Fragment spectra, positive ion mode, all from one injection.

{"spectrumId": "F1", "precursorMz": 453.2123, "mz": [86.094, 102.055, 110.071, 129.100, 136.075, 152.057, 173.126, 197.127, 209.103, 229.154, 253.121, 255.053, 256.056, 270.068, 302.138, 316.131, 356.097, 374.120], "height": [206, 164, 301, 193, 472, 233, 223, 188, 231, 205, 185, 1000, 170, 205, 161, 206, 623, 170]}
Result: Low-mass fragments fit 136.075 C8H10NO+, 110.071 C5H8N3+, 102.055 C4H8NO2+. Often a marker: 136.075 (tyrosine immonium), 110.071 (histidine immonium); isomers are possible. It comes off at 2.8 min.

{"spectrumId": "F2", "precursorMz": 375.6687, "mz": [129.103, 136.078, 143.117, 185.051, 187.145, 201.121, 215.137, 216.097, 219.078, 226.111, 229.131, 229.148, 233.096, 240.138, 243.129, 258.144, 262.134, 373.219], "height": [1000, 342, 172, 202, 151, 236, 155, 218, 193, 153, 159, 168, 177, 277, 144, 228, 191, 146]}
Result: Unknown. It comes off at 2.9 min.

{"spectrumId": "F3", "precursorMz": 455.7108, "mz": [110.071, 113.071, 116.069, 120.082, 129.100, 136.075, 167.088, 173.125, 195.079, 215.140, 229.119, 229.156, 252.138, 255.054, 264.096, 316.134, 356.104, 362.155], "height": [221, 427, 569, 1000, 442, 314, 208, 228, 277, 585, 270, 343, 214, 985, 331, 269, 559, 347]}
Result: Low-mass fragments fit 113.071 C5H9N2O+, 110.071 C5H8N3+. Often a marker: 110.071 (histidine immonium); isomers are possible. It comes off at 2.8 min.

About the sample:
Source: Homo sapiens
Instrument: maXis
Study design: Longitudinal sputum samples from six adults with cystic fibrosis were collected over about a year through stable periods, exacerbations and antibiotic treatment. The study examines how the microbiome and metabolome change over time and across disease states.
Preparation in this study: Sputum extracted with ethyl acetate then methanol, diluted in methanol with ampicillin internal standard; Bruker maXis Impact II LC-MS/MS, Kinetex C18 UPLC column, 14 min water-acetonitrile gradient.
Material: sputum
Method: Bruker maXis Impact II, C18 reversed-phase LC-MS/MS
Clinical group: cystic fibrosis
Extract: ethyl acetate and methanol
Study: Longitudinal CF Sputum Samples
